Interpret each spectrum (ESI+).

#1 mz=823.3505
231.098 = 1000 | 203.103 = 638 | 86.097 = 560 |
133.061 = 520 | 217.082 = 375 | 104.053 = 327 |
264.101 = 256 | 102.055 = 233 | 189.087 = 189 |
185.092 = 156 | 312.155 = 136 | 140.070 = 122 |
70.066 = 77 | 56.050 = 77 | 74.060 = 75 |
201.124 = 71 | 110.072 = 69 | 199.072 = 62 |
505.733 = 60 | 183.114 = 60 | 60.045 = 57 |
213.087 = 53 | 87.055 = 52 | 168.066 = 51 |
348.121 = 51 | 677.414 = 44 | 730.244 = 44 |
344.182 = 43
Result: Ion C32H55N8O15S+, likely [M+H]+ of C32H54N8O15S; structure open. Retention 2.2 min.
Peak formulas, by exact mass: 348.121 = C17H14N7O2+; 344.182 = C15H26N3O6+; 217.082 = C8H13N2O5+; 213.087 = C9H13N2O4+; 203.103 = C8H15N2O4+; 201.124 = C9H17N2O3+; 189.087 = C7H13N2O4+; 140.070 = C7H10NO2+; 133.061 = C4H9N2O3+; 110.072 = C5H8N3+; 104.053 = C4H10NS+; 102.055 = C4H8NO2+; 87.055 = C3H7N2O+; 86.097 = C5H12N+; 74.060 = C3H8NO+; 70.066 = C4H8N+; 60.045 = C2H6NO+; 56.050 = C3H6N+

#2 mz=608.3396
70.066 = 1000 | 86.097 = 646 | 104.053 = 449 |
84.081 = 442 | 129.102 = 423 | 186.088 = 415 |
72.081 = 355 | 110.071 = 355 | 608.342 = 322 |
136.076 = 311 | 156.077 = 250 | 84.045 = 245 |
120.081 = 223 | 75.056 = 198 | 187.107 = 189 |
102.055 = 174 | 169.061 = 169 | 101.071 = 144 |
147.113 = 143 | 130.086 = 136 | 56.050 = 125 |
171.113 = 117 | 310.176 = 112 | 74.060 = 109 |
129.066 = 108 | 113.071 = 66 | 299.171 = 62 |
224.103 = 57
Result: Ion C28H46N7O8+, likely [M+H]+ of C28H45N7O8; structure open. Retention 2.3 min.
Peak formulas, by exact mass: 608.342 = precursor; 224.103 = C10H14N3O3+; 187.107 = C8H15N2O3+; 186.088 = C7H12N3O3+; 171.113 = C8H15N2O2+; 169.061 = C7H9N2O3+; 156.077 = C6H10N3O2+; 147.113 = C6H15N2O2+; 136.076 = C8H10NO+; 130.086 = C6H12NO2+; 129.066 = C5H9N2O2+; 120.081 = C8H10N+; 113.071 = C5H9N2O+; 110.071 = C5H8N3+; 102.055 = C4H8NO2+; 101.071 = C4H9N2O+; 86.097 = C5H12N+; 84.081 = C5H10N+; 84.045 = C4H6NO+; 75.056 = C2H7N2O+; 74.060 = C3H8NO+; 72.081 = C4H10N+; 70.066 = C4H8N+; 56.050 = C3H6N+
Structure candidates for C28H45N7O8 [M+H]+, most likely first: CC(C)CC(NC(=O)C(CCC(N)=O)NC(=O)CN)C(=O)NC(Cc1ccc(O)cc1)C(=O)NC(CCCCN)C(=O)O (in silico): 7%; CCC(C)C(NC(=O)C(CCC(N)=O)NC(=O)CN)C(=O)NC(Cc1ccc(O)cc1)C(=O)NC(CCCCN)C(=O)O (in silico): 3%; something else: 90%

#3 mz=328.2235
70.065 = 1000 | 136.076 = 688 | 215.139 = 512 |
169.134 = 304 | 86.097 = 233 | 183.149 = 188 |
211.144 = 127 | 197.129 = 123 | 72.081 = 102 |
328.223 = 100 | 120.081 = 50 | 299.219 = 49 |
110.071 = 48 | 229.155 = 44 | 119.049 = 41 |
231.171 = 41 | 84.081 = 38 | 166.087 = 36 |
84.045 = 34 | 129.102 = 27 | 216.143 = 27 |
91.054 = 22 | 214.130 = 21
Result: [M+H]+ of C16H29N3O4; a weak lead is Ile-Pro-Val, CCC(C)C(N)C(=O)N1CCCC1C(=O)NC(C(=O)O)C(C)C or something close to it. Retention 2.3 min.
Peak formulas, by exact mass: 328.223 = precursor; 231.171 = C11H23N2O3+ (loss of C5H7NO); 229.155 = C11H21N2O3+ (loss of C5H9NO); 215.139 = C10H19N2O3+ (loss of C6H11NO); 211.144 = C11H19N2O2+ (loss of C5H11NO2); 197.129 = C10H17N2O2+ (loss of C6H13NO2); 183.149 = C10H19N2O+ (loss of C6H11NO3); 169.134 = C9H17N2O+ (loss of C7H13NO3); 136.076 = C8H10NO+ (loss of C8H20N2O3); 120.081 = C8H10N+; 119.049 = C8H7O+; 110.071 = C5H8N3+; 86.097 = C5H12N+; 72.081 = C4H10N+; 70.065 = C4H8N+

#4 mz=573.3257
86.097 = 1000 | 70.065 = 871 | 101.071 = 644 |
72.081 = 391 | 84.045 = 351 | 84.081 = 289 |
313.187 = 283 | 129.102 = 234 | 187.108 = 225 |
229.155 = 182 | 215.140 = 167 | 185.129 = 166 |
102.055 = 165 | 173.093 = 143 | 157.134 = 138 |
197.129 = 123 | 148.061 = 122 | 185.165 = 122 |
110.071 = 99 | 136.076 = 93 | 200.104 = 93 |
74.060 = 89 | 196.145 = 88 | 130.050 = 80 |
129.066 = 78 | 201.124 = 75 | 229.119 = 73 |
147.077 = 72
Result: Ion C25H45N6O9+, likely [M+H]+ of C25H44N6O9; structure open. This scan alone may not settle the call. Retention 2.3 min.
Peak formulas, by exact mass: 229.155 = C11H21N2O3+; 215.140 = C10H19N2O3+; 201.124 = C9H17N2O3+; 200.104 = C8H14N3O3+; 197.129 = C10H17N2O2+; 196.145 = C10H18N3O+; 187.108 = C8H15N2O3+; 185.165 = C10H21N2O+; 185.129 = C9H17N2O2+; 173.093 = C7H13N2O3+; 157.134 = C8H17N2O+; 148.061 = C5H10NO4+; 147.077 = C5H11N2O3+; 136.076 = C8H10NO+; 130.050 = C5H8NO3+; 129.066 = C5H9N2O2+; 110.071 = C5H8N3+; 102.055 = C4H8NO2+; 101.071 = C4H9N2O+; 86.097 = C5H12N+; 84.081 = C5H10N+; 84.045 = C4H6NO+; 74.060 = C3H8NO+; 72.081 = C4H10N+; 70.065 = C4H8N+

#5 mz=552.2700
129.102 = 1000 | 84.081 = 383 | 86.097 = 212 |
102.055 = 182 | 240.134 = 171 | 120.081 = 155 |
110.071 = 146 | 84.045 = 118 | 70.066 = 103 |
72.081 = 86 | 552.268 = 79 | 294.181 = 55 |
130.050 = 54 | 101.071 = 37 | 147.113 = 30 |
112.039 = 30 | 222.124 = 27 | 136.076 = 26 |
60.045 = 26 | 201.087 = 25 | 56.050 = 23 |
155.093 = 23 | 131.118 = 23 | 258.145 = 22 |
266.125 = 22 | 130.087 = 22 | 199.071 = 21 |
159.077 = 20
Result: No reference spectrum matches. Ranked ion formulas (unconfirmed): C30H38N3O7+ (score 0.20, explains 100%). Fragments with one fitting formula: 130.050 C5H8NO3+, 120.081 C8H10N+, 110.071 C5H8N3+, 102.055 C4H8NO2+, 86.097 C5H12N+, 84.081 C5H10N+, 84.045 C4H6NO+, 72.081 C4H10N+, 70.066 C4H8N+. Often a marker: 120.081 (phenylalanine immonium), 86.097 (leucine or isoleucine immonium), 84.081 (lysine or pipecolate immonium); isomers are possible. Retention 2.2 min.

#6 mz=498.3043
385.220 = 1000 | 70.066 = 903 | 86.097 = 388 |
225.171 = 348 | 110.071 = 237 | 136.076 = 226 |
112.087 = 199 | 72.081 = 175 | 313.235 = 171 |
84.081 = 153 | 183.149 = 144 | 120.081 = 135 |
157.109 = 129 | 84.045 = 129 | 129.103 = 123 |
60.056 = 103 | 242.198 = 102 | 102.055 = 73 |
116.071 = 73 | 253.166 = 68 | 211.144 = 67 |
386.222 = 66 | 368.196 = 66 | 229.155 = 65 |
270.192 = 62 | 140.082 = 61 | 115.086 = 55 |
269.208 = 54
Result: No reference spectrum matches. No confident formula. Fragments with one fitting formula: 157.109 C6H13N4O+, 140.082 C6H10N3O+, 136.076 C8H10NO+, 120.081 C8H10N+, 116.071 C5H10NO2+, 115.086 C5H11N2O+, 112.087 C5H10N3+, 110.071 C5H8N3+, 102.055 C4H8NO2+, 86.097 C5H12N+, 84.081 C5H10N+, 84.045 C4H6NO+, 72.081 C4H10N+, 70.066 C4H8N+. Often a marker: 136.076 (tyrosine immonium), 110.071 (histidine immonium), 86.097 (leucine or isoleucine immonium); isomers are possible. Retention 2.4 min.

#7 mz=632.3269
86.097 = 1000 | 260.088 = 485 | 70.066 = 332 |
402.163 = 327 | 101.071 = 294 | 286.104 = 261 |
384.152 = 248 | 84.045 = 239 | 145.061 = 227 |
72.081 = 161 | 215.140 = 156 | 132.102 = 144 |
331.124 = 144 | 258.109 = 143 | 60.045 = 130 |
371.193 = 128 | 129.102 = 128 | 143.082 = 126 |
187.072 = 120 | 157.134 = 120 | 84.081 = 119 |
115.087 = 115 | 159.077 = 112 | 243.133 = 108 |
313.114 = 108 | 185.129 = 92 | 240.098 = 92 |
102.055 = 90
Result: Ion C26H46N7O11+, likely [M+H]+ of C26H45N7O11; structure open. Retention 2.4 min.
Peak formulas, by exact mass: 402.163 = C15H24N5O8+; 286.104 = C11H16N3O6+; 260.088 = C9H14N3O6+; 258.109 = C10H16N3O5+; 243.133 = C9H17N5O3+•; 240.098 = C10H14N3O4+; 215.140 = C10H19N2O3+; 187.072 = C7H11N2O4+; 185.129 = C9H17N2O2+; 159.077 = C6H11N2O3+; 157.134 = C8H17N2O+; 145.061 = C5H9N2O3+; 143.082 = C6H11N2O2+; 132.102 = C6H14NO2+; 115.087 = C5H11N2O+; 102.055 = C4H8NO2+; 101.071 = C4H9N2O+; 86.097 = C5H12N+; 84.081 = C5H10N+; 84.045 = C4H6NO+; 72.081 = C4H10N+; 70.066 = C4H8N+; 60.045 = C2H6NO+

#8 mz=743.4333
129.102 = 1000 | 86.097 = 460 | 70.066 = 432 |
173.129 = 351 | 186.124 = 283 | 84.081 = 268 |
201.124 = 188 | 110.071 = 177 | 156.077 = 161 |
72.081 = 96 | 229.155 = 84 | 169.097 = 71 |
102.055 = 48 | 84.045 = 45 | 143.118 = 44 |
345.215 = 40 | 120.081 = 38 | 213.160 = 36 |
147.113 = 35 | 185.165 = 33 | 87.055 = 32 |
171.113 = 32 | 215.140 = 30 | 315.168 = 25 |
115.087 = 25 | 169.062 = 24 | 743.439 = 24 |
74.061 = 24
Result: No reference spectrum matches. No confident formula. Fragments with one fitting formula: 173.129 C8H17N2O2+, 169.097 C8H13N2O2+, 156.077 C6H10N3O2+, 110.071 C5H8N3+, 86.097 C5H12N+, 84.081 C5H10N+, 72.081 C4H10N+, 70.066 C4H8N+. Often a marker: 110.071 (histidine immonium), 86.097 (leucine or isoleucine immonium), 84.081 (lysine or pipecolate immonium); isomers are possible. Retention 2.3 min.

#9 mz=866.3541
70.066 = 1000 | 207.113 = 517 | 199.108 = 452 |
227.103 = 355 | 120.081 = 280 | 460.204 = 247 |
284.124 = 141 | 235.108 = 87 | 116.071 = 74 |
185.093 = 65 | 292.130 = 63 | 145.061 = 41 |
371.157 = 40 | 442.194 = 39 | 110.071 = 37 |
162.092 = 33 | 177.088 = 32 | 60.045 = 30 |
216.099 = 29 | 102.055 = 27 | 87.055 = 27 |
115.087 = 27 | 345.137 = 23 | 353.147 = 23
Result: Tentative composition C36H52N9O16+. Class: Polypeptides. Retention 2.4 min.
Peak formulas, by exact mass: 284.124 = C12H18N3O5+; 235.108 = C12H15N2O3+; 227.103 = C10H15N2O4+; 207.113 = C11H15N2O2+; 199.108 = C9H15N2O3+; 185.093 = C8H13N2O3+; 145.061 = C5H9N2O3+; 120.081 = C8H10N+; 116.071 = C5H10NO2+; 70.066 = C4H8N+
Structure candidates for C36H51N9O16 [M+H]+, most likely first: CC(NC(=O)C(CO)NC(=O)CNC(=O)C(CCC(=O)O)NC(=O)C1CCCN1C(=O)C(CC(=O)O)NC(=O)CNC(=O)C(Cc1ccccc1)NC(=O)C(N)CO)C(=O)O (in silico): 16%; something else: 84%

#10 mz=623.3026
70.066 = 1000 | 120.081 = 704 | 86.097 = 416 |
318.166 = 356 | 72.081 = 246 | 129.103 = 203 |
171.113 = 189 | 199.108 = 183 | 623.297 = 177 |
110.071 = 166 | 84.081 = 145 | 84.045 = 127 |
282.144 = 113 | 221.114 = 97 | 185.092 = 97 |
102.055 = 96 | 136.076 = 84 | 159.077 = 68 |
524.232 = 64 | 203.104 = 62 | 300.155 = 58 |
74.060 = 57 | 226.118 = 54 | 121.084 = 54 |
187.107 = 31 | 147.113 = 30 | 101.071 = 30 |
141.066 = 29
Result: Ion C28H43N6O10+, likely [M+H]+ of C28H42N6O10; structure open. This scan alone may not settle the call. Retention 2.4 min.
Peak formulas, by exact mass: 318.166 = C13H24N3O6+; 300.155 = C13H22N3O5+; 282.144 = C11H18N6O3+•; 221.114 = C8H17N2O5+; 199.108 = C9H15N2O3+; 185.092 = C8H13N2O3+; 171.113 = C8H15N2O2+; 159.077 = C6H11N2O3+; 136.076 = C8H10NO+; 120.081 = C8H10N+; 110.071 = C5H8N3+; 102.055 = C4H8NO2+; 86.097 = C5H12N+; 84.081 = C5H10N+; 84.045 = C4H6NO+; 74.060 = C3H8NO+; 72.081 = C4H10N+; 70.066 = C4H8N+

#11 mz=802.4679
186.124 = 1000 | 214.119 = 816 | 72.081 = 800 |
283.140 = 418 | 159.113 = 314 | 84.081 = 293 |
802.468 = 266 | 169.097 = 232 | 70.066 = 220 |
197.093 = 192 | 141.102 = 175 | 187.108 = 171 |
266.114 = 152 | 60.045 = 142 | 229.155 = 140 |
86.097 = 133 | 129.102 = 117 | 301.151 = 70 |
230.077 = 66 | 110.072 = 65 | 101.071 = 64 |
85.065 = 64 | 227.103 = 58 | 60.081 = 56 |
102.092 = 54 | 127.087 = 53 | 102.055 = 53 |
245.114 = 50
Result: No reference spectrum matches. No confident formula. Fragments with one fitting formula: 169.097 C8H13N2O2+, 159.113 C7H15N2O2+, 141.102 C7H13N2O+, 127.087 C6H11N2O+, 110.072 C5H8N3+, 102.092 C5H12NO+, 102.055 C4H8NO2+, 101.071 C4H9N2O+, 86.097 C5H12N+, 85.065 C5H9O+, 84.081 C5H10N+, 72.081 C4H10N+, 70.066 C4H8N+, 60.081 C3H10N+, 60.045 C2H6NO+. Often a marker: 84.081 (lysine or pipecolate immonium), 70.066 (proline immonium); isomers are possible. Retention 2.3 min.

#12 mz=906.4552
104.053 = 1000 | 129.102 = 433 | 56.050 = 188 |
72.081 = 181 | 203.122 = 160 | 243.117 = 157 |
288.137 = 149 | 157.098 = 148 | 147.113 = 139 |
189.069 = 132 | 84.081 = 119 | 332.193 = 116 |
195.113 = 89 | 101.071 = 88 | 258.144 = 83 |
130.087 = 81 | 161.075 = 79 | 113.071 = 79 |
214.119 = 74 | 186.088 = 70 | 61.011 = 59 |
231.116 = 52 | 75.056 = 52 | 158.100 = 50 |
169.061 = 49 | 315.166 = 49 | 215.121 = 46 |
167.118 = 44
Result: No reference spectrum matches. No confident formula. Fragments with one fitting formula: 157.098 C7H13N2O2+, 147.113 C6H15N2O2+, 130.087 C6H12NO2+, 113.071 C5H9N2O+, 101.071 C4H9N2O+, 84.081 C5H10N+, 75.056 C2H7N2O+, 72.081 C4H10N+, 56.050 C3H6N+. Retention 2.4 min.

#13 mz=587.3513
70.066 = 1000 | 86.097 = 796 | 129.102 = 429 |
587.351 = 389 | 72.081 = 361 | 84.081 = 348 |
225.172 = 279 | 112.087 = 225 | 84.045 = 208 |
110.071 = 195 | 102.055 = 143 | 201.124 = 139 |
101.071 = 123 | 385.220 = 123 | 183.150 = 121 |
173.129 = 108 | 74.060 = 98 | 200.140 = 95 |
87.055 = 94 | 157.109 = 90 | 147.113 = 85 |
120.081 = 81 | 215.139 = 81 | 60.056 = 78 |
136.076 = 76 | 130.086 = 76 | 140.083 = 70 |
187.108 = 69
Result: Ion C25H47N8O8+, likely [M+H]+ of C25H46N8O8; structure open. Retention 2.4 min.
Peak formulas, by exact mass: 587.351 = precursor; 385.220 = C16H29N6O5+; 225.172 = C11H21N4O+; 215.139 = C10H19N2O3+; 201.124 = C9H17N2O3+; 200.140 = C9H18N3O2+; 187.108 = C8H15N2O3+; 183.150 = C10H19N2O+; 173.129 = C8H17N2O2+; 157.109 = C6H13N4O+; 147.113 = C6H15N2O2+; 140.083 = C6H10N3O+; 136.076 = C8H10NO+; 130.086 = C6H12NO2+; 120.081 = C8H10N+; 112.087 = C5H10N3+; 110.071 = C5H8N3+; 102.055 = C4H8NO2+; 101.071 = C4H9N2O+; 87.055 = C3H7N2O+; 86.097 = C5H12N+; 84.081 = C5H10N+; 84.045 = C4H6NO+; 74.060 = C3H8NO+; 72.081 = C4H10N+; 70.066 = C4H8N+

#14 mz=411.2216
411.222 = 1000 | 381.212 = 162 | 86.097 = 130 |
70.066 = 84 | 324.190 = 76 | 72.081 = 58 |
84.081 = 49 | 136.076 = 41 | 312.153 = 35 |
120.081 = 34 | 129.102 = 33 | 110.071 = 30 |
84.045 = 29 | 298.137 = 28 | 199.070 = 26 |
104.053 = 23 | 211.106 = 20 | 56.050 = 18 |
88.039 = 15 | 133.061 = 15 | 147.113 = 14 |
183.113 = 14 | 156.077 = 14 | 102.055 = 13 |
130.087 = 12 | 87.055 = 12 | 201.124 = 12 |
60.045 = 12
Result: Tentative composition C17H32N4NaO6+. Retention 2.2 min.
Peak formulas, by exact mass: 411.222 = precursor; 381.212 = C16H30N4NaO5+ (loss of CH2O); 324.190 = C14H27N3NaO4+ (loss of C3H5NO2); 312.153 = C12H23N3NaO5+ (loss of C5H9NO); 298.137 = C11H21N3NaO5+ (loss of C6H11NO); 211.106 = C8H16N2NaO3+; 201.124 = C9H17N2O3+; 199.070 = C6H12N2NaO4+; 183.113 = C9H15N2O2+; 156.077 = C6H10N3O2+; 147.113 = C6H15N2O2+; 136.076 = C8H10NO+; 133.061 = C4H9N2O3+; 130.087 = C6H12NO2+; 120.081 = C8H10N+; 110.071 = C5H8N3+; 102.055 = C4H8NO2+; 88.039 = C3H6NO2+; 87.055 = C3H7N2O+; 86.097 = C5H12N+; 84.081 = C5H10N+; 84.045 = C4H6NO+; 72.081 = C4H10N+; 70.066 = C4H8N+; 60.045 = C2H6NO+; 56.050 = C3H6N+

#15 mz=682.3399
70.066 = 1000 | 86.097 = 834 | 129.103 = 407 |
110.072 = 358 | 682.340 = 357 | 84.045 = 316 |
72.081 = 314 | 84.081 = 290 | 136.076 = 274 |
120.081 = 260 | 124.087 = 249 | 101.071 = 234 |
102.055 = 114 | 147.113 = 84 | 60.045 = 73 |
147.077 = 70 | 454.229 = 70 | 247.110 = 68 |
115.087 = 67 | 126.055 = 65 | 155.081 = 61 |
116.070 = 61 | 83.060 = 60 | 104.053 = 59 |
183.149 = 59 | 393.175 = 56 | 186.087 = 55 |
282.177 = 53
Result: Ion C28H49N7NaO11+, likely [M+Na]+ of C28H49N7O11; structure open. Another ion of the same compound would help confirm this. Retention 2.3 min.
Peak formulas, by exact mass: 682.340 = precursor; 282.177 = C9H24N5O5+; 247.110 = C16H16NaO+; 186.087 = C7H12N3O3+; 183.149 = C10H19N2O+; 155.081 = C7H11N2O2+; 147.113 = C6H15N2O2+; 147.077 = C5H11N2O3+; 136.076 = C8H10NO+; 126.055 = C6H8NO2+; 124.087 = C6H10N3+; 120.081 = C8H10N+; 116.070 = C5H10NO2+; 115.087 = C5H11N2O+; 110.072 = C5H8N3+; 102.055 = C4H8NO2+; 101.071 = C4H9N2O+; 86.097 = C5H12N+; 84.081 = C5H10N+; 84.045 = C4H6NO+; 83.060 = C4H7N2+; 72.081 = C4H10N+; 70.066 = C4H8N+; 60.045 = C2H6NO+

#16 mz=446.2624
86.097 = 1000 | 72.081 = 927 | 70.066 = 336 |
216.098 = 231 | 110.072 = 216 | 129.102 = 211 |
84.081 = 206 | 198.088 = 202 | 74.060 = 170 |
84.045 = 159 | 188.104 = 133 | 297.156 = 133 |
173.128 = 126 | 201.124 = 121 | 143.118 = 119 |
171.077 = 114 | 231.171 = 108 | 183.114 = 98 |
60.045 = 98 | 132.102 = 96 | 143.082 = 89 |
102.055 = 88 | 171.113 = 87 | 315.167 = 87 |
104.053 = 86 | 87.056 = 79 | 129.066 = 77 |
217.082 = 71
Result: Tentative composition C19H36N5O7+. Retention 2.2 min.
Peak formulas, by exact mass: 315.167 = C13H23N4O5+ (loss of C6H13NO2); 297.156 = C13H21N4O4+ (loss of C6H15NO3); 231.171 = C11H23N2O3+; 217.082 = C8H13N2O5+; 216.098 = C8H14N3O4+; 201.124 = C9H17N2O3+; 198.088 = C8H12N3O3+; 188.104 = C7H14N3O3+; 183.114 = C9H15N2O2+; 173.128 = C8H17N2O2+; 171.113 = C8H15N2O2+; 171.077 = C7H11N2O3+; 143.118 = C7H15N2O+; 143.082 = C6H11N2O2+; 132.102 = C6H14NO2+; 129.066 = C5H9N2O2+; 110.072 = C5H8N3+; 102.055 = C4H8NO2+; 87.056 = C3H7N2O+; 86.097 = C5H12N+; 84.081 = C5H10N+; 84.045 = C4H6NO+; 74.060 = C3H8NO+; 72.081 = C4H10N+; 70.066 = C4H8N+; 60.045 = C2H6NO+

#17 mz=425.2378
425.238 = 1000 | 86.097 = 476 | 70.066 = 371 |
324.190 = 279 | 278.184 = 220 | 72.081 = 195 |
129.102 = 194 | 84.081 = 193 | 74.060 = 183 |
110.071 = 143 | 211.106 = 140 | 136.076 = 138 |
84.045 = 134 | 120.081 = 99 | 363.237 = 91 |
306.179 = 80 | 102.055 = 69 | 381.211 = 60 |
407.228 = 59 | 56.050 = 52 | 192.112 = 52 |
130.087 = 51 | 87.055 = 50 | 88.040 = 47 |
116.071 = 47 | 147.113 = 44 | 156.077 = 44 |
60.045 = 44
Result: Ion C18H34N4NaO6+, likely [M+Na]+ of C18H34N4O6; structure open. Retention 2.4 min.
Peak formulas, by exact mass: 425.238 = precursor; 407.228 = C18H32N4NaO5+ (loss of H2O); 381.211 = C16H30N4NaO5+ (loss of C2H4O); 363.237 = C17H32N4NaO3+ (loss of CH2O3); 324.190 = C14H27N3NaO4+ (loss of C4H7NO2); 306.179 = C14H25N3NaO3+ (loss of C4H9NO3); 278.184 = C13H25N3NaO2+ (loss of C5H9NO4); 211.106 = C8H16N2NaO3+; 192.112 = C8H15N3NaO+; 156.077 = C6H10N3O2+; 147.113 = C6H15N2O2+; 136.076 = C8H10NO+; 130.087 = C6H12NO2+; 120.081 = C8H10N+; 116.071 = C5H10NO2+; 110.071 = C5H8N3+; 102.055 = C4H8NO2+; 88.040 = C3H6NO2+; 87.055 = C3H7N2O+; 86.097 = C5H12N+; 84.081 = C5H10N+; 84.045 = C4H6NO+; 74.060 = C3H8NO+; 72.081 = C4H10N+; 70.066 = C4H8N+; 60.045 = C2H6NO+; 56.050 = C3H6N+

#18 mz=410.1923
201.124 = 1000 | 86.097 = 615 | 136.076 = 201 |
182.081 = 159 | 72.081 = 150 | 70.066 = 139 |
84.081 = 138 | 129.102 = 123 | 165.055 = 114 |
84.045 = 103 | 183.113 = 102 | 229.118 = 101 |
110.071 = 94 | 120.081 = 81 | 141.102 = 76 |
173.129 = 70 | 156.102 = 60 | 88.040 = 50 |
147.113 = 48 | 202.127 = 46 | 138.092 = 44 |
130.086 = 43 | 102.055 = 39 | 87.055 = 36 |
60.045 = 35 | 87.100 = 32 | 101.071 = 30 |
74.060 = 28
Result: [M+H]+ of C19H27N3O7; a weak lead is Asp-Ile-Tyr, CCC(C)C(NC(=O)C(N)CC(=O)O)C(=O)NC(Cc1ccc(O)cc1)C(=O)O or something close to it. Retention 2.3 min.
Peak formulas, by exact mass: 229.118 = C10H17N2O4+ (loss of C9H11NO3); 201.124 = C9H17N2O3+; 183.113 = C9H15N2O2+; 182.081 = C9H12NO3+; 173.129 = C8H17N2O2+; 165.055 = C9H9O3+; 156.102 = C8H14NO2+; 147.113 = C6H15N2O2+; 141.102 = C7H13N2O+; 138.092 = C8H12NO+; 136.076 = C8H10NO+; 130.086 = C6H12NO2+; 120.081 = C8H10N+; 110.071 = C5H8N3+; 88.040 = C3H6NO2+; 86.097 = C5H12N+; 84.081 = C5H10N+; 84.045 = C4H6NO+; 72.081 = C4H10N+; 70.066 = C4H8N+
Structure candidates for C19H27N3O7 [M+H]+, most likely first: Asp-Ile-Tyr, CCC(C)C(NC(=O)C(N)CC(=O)O)C(=O)NC(Cc1ccc(O)cc1)C(=O)O: 32%; Asp-Leu-Tyr, CC(C)CC(NC(=O)C(N)CC(=O)O)C(=O)NC(Cc1ccc(O)cc1)C(=O)O: 8%; something else: 60%

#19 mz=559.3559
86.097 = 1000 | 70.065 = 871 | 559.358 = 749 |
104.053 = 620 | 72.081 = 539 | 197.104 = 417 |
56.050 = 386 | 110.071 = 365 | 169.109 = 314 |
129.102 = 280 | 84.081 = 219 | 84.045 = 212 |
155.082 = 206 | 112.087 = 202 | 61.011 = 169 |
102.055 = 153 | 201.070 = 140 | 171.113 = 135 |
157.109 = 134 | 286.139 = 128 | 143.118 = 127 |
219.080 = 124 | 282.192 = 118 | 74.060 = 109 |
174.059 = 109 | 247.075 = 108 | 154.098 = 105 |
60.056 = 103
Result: Ion C24H47N8O7+, likely [M+H]+ of C24H46N8O7; structure open. This scan alone may not settle the call. Retention 2.2 min.
Peak formulas, by exact mass: 559.358 = precursor; 219.080 = C16H11O+; 201.070 = C16H9+; 197.104 = C8H13N4O2+; 171.113 = C8H15N2O2+; 169.109 = C7H13N4O+; 157.109 = C6H13N4O+; 155.082 = C7H11N2O2+; 154.098 = C7H12N3O+; 143.118 = C7H15N2O+; 112.087 = C5H10N3+; 110.071 = C5H8N3+; 102.055 = C4H8NO2+; 86.097 = C5H12N+; 84.081 = C5H10N+; 84.045 = C4H6NO+; 74.060 = C3H8NO+; 72.081 = C4H10N+; 70.065 = C4H8N+; 56.050 = C3H6N+

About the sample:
Organism: Mus musculus
Acquired on: Q Exactive
Method: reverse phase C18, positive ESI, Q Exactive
Material: ileum
Extract: methanol-water (1:1)
Project: ABX 3D Mouse Plates 1-16
